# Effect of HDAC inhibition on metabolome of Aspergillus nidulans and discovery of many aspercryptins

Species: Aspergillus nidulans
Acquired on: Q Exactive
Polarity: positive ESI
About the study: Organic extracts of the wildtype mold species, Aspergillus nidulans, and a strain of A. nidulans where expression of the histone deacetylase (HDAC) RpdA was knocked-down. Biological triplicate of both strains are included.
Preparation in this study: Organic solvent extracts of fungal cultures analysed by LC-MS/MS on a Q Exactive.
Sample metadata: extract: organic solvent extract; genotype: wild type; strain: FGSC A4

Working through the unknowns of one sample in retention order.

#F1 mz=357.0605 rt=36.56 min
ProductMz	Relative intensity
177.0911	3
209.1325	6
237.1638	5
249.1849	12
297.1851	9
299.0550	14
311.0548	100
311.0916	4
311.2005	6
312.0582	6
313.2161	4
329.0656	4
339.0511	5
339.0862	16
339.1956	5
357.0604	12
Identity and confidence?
Mass differences fit CH2O2 to 311.0548. Formula candidates: C18H13O8+ (score 0.93, explains 40%). If C18H13O8+: peaks explained: 339.0511 C18H11O7+, 311.0548 C17H11O6+, 299.0550 C16H11O6+.

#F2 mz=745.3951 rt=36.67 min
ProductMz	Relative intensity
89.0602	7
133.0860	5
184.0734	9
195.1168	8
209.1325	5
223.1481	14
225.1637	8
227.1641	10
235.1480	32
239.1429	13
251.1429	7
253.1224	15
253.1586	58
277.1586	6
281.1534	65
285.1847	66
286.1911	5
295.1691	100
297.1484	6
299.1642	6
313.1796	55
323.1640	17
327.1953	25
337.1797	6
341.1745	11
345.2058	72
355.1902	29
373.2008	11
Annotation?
Ion formula probably C44H57O10+. Confidence 0.65.
Annotated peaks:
373.2008 C22H29O5+
355.1902 C22H27O4+
345.2058 C21H29O4+
341.1745 C21H25O4+
337.1797 C22H25O3+
327.1953 C21H27O3+
323.1640 C21H23O3+
313.1796 C20H25O3+
299.1642 C19H23O3+
297.1484 C19H21O3+
295.1691 C20H23O2+
285.1847 C19H25O2+
281.1534 C19H21O2+
277.1586 C20H21O+
253.1586 C18H21O+
253.1224 C17H17O2+
251.1429 C18H19O+
239.1429 C17H19O+
235.1480 C18H19+
227.1641 C13H23O3+
225.1637 C17H21+
223.1481 C17H19+
209.1325 C16H17+
195.1168 C15H15+

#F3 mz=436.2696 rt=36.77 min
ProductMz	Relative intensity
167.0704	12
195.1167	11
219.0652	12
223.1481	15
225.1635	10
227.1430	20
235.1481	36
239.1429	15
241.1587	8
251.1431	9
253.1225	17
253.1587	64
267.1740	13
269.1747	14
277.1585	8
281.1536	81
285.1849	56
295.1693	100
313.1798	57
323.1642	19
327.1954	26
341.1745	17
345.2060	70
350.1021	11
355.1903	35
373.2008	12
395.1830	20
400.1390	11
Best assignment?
Ion C24H38NO6+, likely [M+NH4]+ of C24H34O6; structure open. Confidence 0.96.
Annotated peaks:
373.2008 C22H29O5+
355.1903 C22H27O4+
345.2060 C21H29O4+
341.1745 C21H25O4+
327.1954 C21H27O3+
323.1642 C21H23O3+
285.1849 C19H25O2+
269.1747 C15H25O4+
241.1587 C17H21O+
239.1429 C17H19O+
235.1481 C18H19+
227.1430 C16H19O+
225.1635 C17H21+
223.1481 C17H19+
219.0652 C12H11O4+
195.1167 C15H15+
167.0704 C9H11O3+

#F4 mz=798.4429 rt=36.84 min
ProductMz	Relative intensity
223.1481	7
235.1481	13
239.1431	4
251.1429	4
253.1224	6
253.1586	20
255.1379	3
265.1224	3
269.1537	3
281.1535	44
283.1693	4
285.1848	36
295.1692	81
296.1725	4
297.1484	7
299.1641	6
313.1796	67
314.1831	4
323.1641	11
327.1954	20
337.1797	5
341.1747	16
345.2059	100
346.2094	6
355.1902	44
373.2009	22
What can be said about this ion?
Ion formula probably C44H64NO12+. Another ion of the same compound would help confirm this. Confidence 0.75.
Annotated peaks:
373.2009 C22H29O5+
355.1902 C22H27O4+
345.2059 C21H29O4+
341.1747 C21H25O4+
337.1797 C22H25O3+
327.1954 C21H27O3+
323.1641 C21H23O3+
313.1796 C20H25O3+
299.1641 C19H23O3+
297.1484 C19H21O3+
295.1692 C20H23O2+
285.1848 C19H25O2+
281.1535 C19H21O2+
253.1586 C18H21O+
253.1224 C17H17O2+
251.1429 C18H19O+
239.1431 C17H19O+
235.1481 C18H19+
223.1481 C17H19+

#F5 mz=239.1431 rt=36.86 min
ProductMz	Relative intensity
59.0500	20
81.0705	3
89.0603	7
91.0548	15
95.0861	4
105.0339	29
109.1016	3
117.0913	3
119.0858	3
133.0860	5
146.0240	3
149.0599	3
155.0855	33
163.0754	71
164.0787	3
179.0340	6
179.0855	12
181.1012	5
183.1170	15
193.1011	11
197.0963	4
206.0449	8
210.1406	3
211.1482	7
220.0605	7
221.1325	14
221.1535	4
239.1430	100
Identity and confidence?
Ion formula probably C17H19O+. Confidence 0.65.
Annotated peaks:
239.1430 C17H19O+ precursor
221.1325 C17H17+
211.1482 C16H19+
197.0963 C14H13O+
193.1011 C15H13+
183.1170 C14H15+
181.1012 C14H13+
179.0855 C14H11+
155.0855 C12H11+
109.1016 C8H13+
105.0339 C7H5O+
95.0861 C7H11+
91.0548 C7H7+
81.0705 C6H9+
59.0500 C3H7O+

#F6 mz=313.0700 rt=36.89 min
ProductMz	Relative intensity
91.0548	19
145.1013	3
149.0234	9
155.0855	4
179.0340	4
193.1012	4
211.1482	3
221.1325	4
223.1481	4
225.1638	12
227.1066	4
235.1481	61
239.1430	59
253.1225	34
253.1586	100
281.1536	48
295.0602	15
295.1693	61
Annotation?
Ion formula probably C17H13O6+. This spectrum alone may not be enough to confirm it. Much of the strong signal is not assigned to this ion.

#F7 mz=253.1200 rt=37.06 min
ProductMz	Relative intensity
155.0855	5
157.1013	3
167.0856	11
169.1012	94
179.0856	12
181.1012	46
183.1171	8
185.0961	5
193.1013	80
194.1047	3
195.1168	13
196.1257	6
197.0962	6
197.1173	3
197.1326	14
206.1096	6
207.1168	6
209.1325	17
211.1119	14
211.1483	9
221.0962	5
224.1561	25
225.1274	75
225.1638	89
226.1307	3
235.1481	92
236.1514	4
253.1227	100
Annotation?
Ion formula probably C17H17O2+. Confidence 0.69.
Annotated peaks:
253.1227 C17H17O2+ precursor
225.1274 C16H17O+
221.0962 C16H13O+
211.1119 C15H15O+
209.1325 C16H17+
207.1168 C16H15+
197.1326 C15H17+
197.0962 C14H13O+
195.1168 C15H15+
193.1013 C15H13+
185.0961 C13H13O+
183.1171 C14H15+
181.1012 C14H13+
179.0856 C14H11+
169.1012 C13H13+
167.0856 C13H11+
155.0855 C12H11+

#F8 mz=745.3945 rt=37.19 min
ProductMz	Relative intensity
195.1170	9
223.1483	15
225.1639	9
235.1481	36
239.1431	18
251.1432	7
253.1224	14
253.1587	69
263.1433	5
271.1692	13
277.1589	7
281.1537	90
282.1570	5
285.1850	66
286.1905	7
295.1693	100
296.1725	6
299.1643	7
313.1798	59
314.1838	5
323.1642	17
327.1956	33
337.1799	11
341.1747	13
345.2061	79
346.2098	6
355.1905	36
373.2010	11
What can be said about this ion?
Ion formula probably C44H57O10+. Confidence 0.65.
Annotated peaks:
373.2010 C22H29O5+
355.1905 C22H27O4+
345.2061 C21H29O4+
341.1747 C21H25O4+
337.1799 C22H25O3+
327.1956 C21H27O3+
323.1642 C21H23O3+
313.1798 C20H25O3+
299.1643 C19H23O3+
295.1693 C20H23O2+
285.1850 C19H25O2+
281.1537 C19H21O2+
277.1589 C20H21O+
271.1692 C18H23O2+
263.1433 C19H19O+
253.1587 C18H21O+
253.1224 C17H17O2+
251.1432 C18H19O+
239.1431 C17H19O+
235.1481 C18H19+
225.1639 C17H21+
223.1483 C17H19+
195.1170 C15H15+

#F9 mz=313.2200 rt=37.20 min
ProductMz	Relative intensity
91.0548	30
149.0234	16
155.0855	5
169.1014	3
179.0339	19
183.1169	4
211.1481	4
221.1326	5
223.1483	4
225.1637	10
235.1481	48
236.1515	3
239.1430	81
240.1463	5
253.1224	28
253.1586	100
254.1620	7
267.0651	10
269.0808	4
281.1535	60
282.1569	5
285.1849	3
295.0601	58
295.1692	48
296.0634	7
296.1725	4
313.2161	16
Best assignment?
By mass alone: 91.0548 C7H7+. Commonly read as 91.0548 (benzyl or tropylium), though other structures fit.

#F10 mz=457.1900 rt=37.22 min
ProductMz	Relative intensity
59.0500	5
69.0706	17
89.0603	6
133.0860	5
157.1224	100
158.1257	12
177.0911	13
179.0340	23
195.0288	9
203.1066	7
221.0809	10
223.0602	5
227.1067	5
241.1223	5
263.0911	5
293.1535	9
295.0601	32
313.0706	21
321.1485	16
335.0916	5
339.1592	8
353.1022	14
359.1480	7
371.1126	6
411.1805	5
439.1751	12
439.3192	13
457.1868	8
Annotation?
By mass alone: 89.0603 C4H9O2+, 69.0706 C5H9+, 59.0500 C3H7O+. Formula candidates: C23H29N4O4S+ (score 0.26, explains 74%).

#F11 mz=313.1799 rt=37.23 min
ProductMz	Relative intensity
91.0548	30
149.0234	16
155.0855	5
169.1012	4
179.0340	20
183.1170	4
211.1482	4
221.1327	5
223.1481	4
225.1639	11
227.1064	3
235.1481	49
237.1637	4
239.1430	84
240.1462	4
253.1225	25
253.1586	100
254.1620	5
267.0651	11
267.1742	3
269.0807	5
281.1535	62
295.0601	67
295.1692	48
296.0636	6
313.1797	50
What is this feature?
Ion C20H25O3+, likely [M+H]+ of C20H24O3; structure open. Confidence 0.78.
Annotated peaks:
313.1797 C20H25O3+ precursor
295.1692 C20H23O2+
281.1535 C19H21O2+
253.1586 C18H21O+
253.1225 C17H17O2+
239.1430 C17H19O+
235.1481 C18H19+
225.1639 C17H21+
223.1481 C17H19+
221.1327 C17H17+
155.0855 C12H11+
149.0234 C8H5O3+
91.0548 C7H7+

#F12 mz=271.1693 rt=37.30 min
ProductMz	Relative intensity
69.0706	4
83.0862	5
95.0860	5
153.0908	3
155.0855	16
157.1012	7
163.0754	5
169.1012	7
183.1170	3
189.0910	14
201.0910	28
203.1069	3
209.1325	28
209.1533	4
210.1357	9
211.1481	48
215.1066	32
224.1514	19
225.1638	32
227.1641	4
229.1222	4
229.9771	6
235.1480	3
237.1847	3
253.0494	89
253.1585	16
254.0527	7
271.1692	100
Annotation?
Ion C18H23O2+, likely [M+H]+ of C18H22O2; structure open. Confidence 0.82.
Annotated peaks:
271.1692 C18H23O2+ precursor
253.1585 C18H21O+
229.1222 C15H17O2+
225.1638 C17H21+
215.1066 C14H15O2+
211.1481 C16H19+
209.1325 C16H17+
201.0910 C13H13O2+
189.0910 C12H13O2+
169.1012 C13H13+
163.0754 C10H11O2+
157.1012 C12H13+
155.0855 C12H11+
95.0860 C7H11+
83.0862 C6H11+
69.0706 C5H9+

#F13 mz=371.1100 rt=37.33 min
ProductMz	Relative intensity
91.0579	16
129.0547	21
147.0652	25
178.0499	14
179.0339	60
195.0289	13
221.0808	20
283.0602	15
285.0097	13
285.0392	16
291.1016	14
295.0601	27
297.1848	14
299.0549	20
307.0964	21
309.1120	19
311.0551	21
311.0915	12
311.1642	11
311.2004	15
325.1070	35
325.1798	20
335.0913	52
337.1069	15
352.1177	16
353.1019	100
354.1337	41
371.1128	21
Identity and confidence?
Ion formula probably C18H20NaO7+. This spectrum alone may not be enough to confirm it. Confidence 0.53.
Annotated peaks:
371.1128 C18H20NaO7+ precursor
353.1019 C18H18NaO6+
325.1070 C17H18NaO5+
311.0915 C18H15O5+
311.0551 C15H12NaO6+
309.1120 C17H18NaO4+
307.0964 C17H16NaO4+
283.0602 C16H11O5+
221.0808 C12H13O4+
195.0289 C9H7O5+
179.0339 C9H7O4+
147.0652 C6H11O4+
129.0547 C6H9O3+

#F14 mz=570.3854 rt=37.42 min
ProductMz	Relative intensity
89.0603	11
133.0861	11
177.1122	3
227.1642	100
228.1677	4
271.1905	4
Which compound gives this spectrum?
Formula candidates: C27H56NO11+ (score 0.69, explains 91%). Top candidate: [M+NH4]+ of C27H52O11. If C27H56NO11+: main product ions: 227.1642 C13H23O3+, 133.0861 C6H13O3+, 89.0603 C4H9O2+.

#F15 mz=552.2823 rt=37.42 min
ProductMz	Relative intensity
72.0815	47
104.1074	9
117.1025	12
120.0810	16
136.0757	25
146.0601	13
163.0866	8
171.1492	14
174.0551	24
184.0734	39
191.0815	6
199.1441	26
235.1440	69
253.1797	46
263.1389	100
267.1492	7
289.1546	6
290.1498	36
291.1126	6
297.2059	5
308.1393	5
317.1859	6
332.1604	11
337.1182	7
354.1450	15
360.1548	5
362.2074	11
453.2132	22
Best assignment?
By mass alone: 120.0810 C8H10N+, 117.1025 C5H13N2O+, 104.1074 C5H14NO+, 72.0815 C4H10N+. Commonly read as 120.0810 (phenylalanine immonium), though other structures fit.

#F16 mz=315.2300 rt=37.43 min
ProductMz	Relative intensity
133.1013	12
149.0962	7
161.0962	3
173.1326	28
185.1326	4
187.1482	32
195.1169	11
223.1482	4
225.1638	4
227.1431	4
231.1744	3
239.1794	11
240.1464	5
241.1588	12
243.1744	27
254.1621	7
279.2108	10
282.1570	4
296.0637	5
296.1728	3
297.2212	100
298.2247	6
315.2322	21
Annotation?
Ion formula probably C21H31O2+. Confidence 0.80.
Annotated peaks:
315.2322 C21H31O2+ precursor
297.2212 C21H29O+
279.2108 C21H27+
243.1744 C17H23O+
241.1588 C17H21O+
239.1794 C18H23+
225.1638 C17H21+
187.1482 C14H19+
173.1326 C13H17+
149.0962 C10H13O+
133.1013 C10H13+

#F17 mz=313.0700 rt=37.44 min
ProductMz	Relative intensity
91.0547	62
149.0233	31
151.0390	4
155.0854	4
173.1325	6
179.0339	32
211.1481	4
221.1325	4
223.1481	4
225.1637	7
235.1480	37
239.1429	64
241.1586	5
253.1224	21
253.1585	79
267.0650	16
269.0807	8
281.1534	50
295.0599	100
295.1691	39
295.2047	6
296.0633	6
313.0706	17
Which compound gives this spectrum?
Ion formula probably C17H13O6+. This spectrum alone may not be enough to confirm it.

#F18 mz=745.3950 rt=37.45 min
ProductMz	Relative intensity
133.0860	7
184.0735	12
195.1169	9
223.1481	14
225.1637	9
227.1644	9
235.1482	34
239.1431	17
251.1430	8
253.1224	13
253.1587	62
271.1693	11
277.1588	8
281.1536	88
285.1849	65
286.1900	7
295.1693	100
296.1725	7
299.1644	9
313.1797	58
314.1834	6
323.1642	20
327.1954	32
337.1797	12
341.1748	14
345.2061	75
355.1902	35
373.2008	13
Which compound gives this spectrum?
Ion formula probably C44H57O10+. Confidence 0.65.
Annotated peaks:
373.2008 C22H29O5+
355.1902 C22H27O4+
345.2061 C21H29O4+
341.1748 C21H25O4+
337.1797 C22H25O3+
327.1954 C21H27O3+
323.1642 C21H23O3+
313.1797 C20H25O3+
299.1644 C19H23O3+
295.1693 C20H23O2+
285.1849 C19H25O2+
281.1536 C19H21O2+
277.1588 C20H21O+
271.1693 C18H23O2+
253.1587 C18H21O+
253.1224 C17H17O2+
251.1430 C18H19O+
239.1431 C17H19O+
235.1482 C18H19+
227.1644 C13H23O3+
225.1637 C17H21+
223.1481 C17H19+
195.1169 C15H15+
184.0735 C9H12O4+•

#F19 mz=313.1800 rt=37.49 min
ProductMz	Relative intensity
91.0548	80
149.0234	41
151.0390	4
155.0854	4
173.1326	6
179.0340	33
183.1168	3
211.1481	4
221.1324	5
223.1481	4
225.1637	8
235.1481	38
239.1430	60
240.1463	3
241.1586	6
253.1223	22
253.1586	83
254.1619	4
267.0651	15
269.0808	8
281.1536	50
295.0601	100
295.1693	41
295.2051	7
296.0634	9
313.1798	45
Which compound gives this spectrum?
Ion C20H25O3+, likely [M+H]+ of C20H24O3; structure open. Confidence 0.79.
Annotated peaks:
313.1798 C20H25O3+ precursor
295.1693 C20H23O2+
281.1536 C19H21O2+
253.1586 C18H21O+
253.1223 C17H17O2+
241.1586 C17H21O+
239.1430 C17H19O+
235.1481 C18H19+
225.1637 C17H21+
223.1481 C17H19+
221.1324 C17H17+
173.1326 C13H17+
149.0234 C8H5O3+
91.0548 C7H7+
